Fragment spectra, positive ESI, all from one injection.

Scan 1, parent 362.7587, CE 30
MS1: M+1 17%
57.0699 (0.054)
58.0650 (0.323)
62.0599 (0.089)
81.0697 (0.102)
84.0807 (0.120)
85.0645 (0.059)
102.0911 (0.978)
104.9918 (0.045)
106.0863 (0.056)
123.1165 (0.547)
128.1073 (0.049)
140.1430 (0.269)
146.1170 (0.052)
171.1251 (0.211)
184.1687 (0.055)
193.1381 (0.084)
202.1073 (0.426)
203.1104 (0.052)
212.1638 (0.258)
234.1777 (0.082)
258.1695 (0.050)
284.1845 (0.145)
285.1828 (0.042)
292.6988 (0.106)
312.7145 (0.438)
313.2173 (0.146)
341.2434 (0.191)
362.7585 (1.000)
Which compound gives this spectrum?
Likely multiply charged ion. Another ion of the same compound would help confirm this. (p = 0.90). tR 0.8 min.

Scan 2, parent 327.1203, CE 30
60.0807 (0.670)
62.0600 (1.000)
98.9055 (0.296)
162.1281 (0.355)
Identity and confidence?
Ion formula probably C14H24KO6+. Another ion of the same compound would help confirm this. The spectrum may be mixed. tR 0.8 min.

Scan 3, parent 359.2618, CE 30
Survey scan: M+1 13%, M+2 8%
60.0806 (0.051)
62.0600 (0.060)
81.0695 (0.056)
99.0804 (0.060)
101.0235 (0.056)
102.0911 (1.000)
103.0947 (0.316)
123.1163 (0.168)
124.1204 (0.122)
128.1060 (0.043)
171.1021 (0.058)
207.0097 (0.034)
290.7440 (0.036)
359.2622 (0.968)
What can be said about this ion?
Ion formula probably C19H36NO5+. The selected precursor is its M+1 isotope peak. (p = 0.77). tR 0.9 min.

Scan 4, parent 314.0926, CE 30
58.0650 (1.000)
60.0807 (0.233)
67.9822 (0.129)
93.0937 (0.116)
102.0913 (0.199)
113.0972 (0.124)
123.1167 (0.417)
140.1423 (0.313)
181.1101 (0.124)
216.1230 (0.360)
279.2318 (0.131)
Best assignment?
The ion is C12H18NaO8+. The selected precursor is its M+1 isotope peak. The spectrum may be mixed. tR 0.8 min.

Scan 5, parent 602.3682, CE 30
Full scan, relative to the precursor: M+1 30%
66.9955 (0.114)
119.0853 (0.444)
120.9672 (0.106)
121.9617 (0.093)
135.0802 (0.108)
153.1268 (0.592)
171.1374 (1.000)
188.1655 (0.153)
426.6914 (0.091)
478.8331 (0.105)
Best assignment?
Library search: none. Candidate ion formulas, none certain: C34H52NO8+ 0.76. Fragments with one fitting formula: 171.1374 C10H19O2+, 153.1268 C10H17O+, 135.0802 C9H11O+, 119.0853 C9H11+. tR 0.8 min.

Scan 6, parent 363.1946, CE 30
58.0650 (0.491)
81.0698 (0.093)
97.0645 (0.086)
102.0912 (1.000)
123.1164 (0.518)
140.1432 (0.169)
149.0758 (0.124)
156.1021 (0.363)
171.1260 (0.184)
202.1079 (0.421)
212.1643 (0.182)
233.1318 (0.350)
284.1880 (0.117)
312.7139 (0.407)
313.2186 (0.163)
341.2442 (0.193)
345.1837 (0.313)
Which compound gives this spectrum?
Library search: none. No confident formula. Mass differences fit H2O to 345.1837. Fragments with one fitting formula: 140.1432 C9H18N+, 123.1164 C9H15+, 102.0912 C5H12NO+, 97.0645 C6H9O+, 81.0698 C6H9+, 58.0650 C3H8N+. The spectrum may be mixed. tR 0.9 min.

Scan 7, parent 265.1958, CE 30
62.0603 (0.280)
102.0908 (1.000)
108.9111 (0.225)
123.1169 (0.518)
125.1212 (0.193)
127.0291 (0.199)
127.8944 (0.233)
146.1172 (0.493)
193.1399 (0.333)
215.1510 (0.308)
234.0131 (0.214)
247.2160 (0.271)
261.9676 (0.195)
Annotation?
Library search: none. No confident formula. Fragments with one fitting formula: 146.1172 C7H16NO2+, 102.0908 C5H12NO+, 62.0603 C2H8NO+. The spectrum may be mixed. tR 0.8 min.

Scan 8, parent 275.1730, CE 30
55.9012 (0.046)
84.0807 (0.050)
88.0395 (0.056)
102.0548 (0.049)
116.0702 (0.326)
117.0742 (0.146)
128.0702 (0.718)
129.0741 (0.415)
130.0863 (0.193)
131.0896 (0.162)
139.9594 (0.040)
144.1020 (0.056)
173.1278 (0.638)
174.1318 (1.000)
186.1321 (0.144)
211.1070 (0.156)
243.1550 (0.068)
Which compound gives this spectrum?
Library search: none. No confident formula. Fragments with one fitting formula: 173.1278 C8H17N2O2+, 144.1020 C7H14NO2+, 130.0863 C6H12NO2+, 128.0702 C6H10NO2+, 116.0702 C5H10NO2+, 88.0395 C3H6NO2+. The spectrum may be mixed. tR 0.8 min.

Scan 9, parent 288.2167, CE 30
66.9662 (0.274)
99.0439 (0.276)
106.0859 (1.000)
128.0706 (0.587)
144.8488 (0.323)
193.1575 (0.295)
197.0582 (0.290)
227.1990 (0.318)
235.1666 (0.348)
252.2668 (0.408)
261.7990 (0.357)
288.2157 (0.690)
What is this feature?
The ion is C15H30NO4+. This scan alone may not settle the call. The spectrum may be mixed. tR 0.8 min.

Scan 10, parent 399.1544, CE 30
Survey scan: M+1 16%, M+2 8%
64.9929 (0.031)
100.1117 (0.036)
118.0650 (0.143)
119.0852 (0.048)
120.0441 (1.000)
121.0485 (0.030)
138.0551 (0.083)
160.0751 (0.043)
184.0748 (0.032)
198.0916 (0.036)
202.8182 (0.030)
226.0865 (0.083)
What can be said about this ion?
Assigned ions: 226.0865 C14H12NO2+, 120.0441 C7H6NO+, 118.0650 C8H8N+. Tentatively Nc1ccccc1C(=O)OCC1OC(n2ccc3ccccc32)C(O)C(O)C1O (C21H22N2O6, [M+H]+). (p = 0.66). tR 0.8 min.
Ranked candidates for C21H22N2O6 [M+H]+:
- Nc1ccccc1C(=O)OCC1OC(n2ccc3ccccc32)C(O)C(O)C1O: 0.66
- none of these: 0.34

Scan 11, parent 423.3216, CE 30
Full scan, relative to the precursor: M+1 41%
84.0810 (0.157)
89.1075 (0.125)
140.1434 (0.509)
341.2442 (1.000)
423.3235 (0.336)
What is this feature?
Main product ions: 140.1434 C9H18N+, 89.1075 C4H13N2+, 84.0810 C5H10N+. Ion formula probably C24H43N2O4+. tR 0.9 min.

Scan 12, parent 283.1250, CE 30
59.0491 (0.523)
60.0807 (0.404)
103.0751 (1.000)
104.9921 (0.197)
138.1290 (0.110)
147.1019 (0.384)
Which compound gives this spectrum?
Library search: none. Candidate ion formulas, none certain: C8H19N4O7+ 0.09. Fragments with one fitting formula: 103.0751 C5H11O2+, 60.0807 C3H10N+, 59.0491 C3H7O+. The spectrum may be mixed. tR 0.8 min.

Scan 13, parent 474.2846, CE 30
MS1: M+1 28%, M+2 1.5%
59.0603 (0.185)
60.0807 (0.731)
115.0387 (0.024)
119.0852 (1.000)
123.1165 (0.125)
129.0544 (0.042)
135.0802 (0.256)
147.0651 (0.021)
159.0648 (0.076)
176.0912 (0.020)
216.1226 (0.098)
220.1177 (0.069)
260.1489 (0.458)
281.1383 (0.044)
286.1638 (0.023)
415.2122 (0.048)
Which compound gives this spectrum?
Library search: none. Candidate ion formulas, none certain: C27H40NO6+ 0.86. Fragments with one fitting formula: 159.0648 C7H11O4+, 135.0802 C9H11O+, 123.1165 C9H15+, 119.0852 C9H11+, 60.0807 C3H10N+. tR 0.9 min.

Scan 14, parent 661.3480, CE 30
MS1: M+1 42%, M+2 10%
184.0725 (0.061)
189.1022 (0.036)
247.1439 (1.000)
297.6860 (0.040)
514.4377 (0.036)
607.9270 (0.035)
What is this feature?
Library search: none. Candidate ion formulas, none certain: C38H49N2O8+ 0.23. tR 0.9 min.

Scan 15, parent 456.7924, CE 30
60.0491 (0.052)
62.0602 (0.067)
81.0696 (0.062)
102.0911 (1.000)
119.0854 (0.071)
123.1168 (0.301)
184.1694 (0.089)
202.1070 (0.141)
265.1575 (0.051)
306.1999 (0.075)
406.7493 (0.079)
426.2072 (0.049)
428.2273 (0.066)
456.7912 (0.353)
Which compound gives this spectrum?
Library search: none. No confident formula. Fragments with one fitting formula: 123.1168 C9H15+, 119.0854 C9H11+, 102.0911 C5H12NO+, 81.0696 C6H9+, 62.0602 C2H8NO+. tR 0.9 min.

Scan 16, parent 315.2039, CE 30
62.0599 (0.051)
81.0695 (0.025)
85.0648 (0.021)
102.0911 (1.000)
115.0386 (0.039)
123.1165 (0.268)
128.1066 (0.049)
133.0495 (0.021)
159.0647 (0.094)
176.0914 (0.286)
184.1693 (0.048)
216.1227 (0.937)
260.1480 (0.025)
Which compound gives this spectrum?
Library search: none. No confident formula. Fragments with one fitting formula: 123.1165 C9H15+, 102.0911 C5H12NO+, 62.0599 C2H8NO+. tR 0.8 min.

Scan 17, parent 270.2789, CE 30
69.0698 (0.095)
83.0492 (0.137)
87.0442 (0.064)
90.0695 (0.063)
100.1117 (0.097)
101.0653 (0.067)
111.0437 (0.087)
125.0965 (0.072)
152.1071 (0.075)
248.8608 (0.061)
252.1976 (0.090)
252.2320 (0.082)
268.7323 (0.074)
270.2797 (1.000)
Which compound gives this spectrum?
Ion formula probably C17H36NO+. This scan alone may not settle the call. The spectrum may be mixed. tR 0.9 min.

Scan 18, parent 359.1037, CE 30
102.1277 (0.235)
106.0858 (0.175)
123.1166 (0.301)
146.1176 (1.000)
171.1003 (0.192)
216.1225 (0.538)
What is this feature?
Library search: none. Candidate ion formulas, none certain: C11H24N2O7PS+ 0.23; C16H20N2NaO4S+ 0.10. Fragments with one fitting formula: 146.1176 C7H16NO2+, 123.1166 C9H15+, 106.0858 C4H12NO2+, 102.1277 C6H16N+. tR 0.8 min.

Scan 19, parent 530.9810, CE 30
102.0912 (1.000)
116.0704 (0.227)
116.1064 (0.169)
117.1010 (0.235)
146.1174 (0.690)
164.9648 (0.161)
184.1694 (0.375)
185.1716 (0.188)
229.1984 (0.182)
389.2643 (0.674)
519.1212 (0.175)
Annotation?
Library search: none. No confident formula. Fragments with one fitting formula: 146.1174 C7H16NO2+, 116.1064 C6H14NO+, 116.0704 C5H10NO2+, 102.0912 C5H12NO+. tR 0.8 min.

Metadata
Organism or sample type: Caenorhabditis elegans
Instrument: Thermo Orbitrap ID-X Tribrid
Genotype: wild type
Medium: NGM plates with OP50, 51 mM NaCl
Method: positive mode lipidomics, C18
Time: day 1 adult
Material: whole worms (day 1 adults)
Run details: sample source: C.Elegans tissue
Study: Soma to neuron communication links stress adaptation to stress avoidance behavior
